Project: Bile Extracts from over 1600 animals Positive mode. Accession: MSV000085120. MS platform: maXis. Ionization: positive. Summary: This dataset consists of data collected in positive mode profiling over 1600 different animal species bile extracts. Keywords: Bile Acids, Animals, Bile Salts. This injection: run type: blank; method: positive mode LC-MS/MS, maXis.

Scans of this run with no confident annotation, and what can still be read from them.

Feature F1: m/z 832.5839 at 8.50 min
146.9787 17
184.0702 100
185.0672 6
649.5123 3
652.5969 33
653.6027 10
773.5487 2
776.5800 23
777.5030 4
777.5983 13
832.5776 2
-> Tentative composition C48H83NO8P+. This scan alone may not settle the call.

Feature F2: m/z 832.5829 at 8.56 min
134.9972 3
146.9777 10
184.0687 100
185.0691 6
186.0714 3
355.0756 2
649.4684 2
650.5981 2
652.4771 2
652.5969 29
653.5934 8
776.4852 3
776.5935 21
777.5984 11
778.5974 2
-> Tentative composition C48H83NO8P+. This scan alone may not settle the call. Some main peaks are unassigned, so the spectrum may be mixed.

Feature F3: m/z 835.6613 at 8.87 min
146.9751 34
184.0692 100
185.0758 8
226.9499 15
630.5980 5
650.5187 5
652.4905 7
652.5966 64
653.5941 26
654.6006 10
655.6120 6
776.4693 8
776.6010 58
777.5916 24 C43H83N2NaO6P+
778.6150 21
815.8010 5
833.7949 6
835.6509 26
-> Ion formula C47H93N2NaO6P+; adduct and structure open. Class: Sphingolipids. This scan alone may not settle the call.
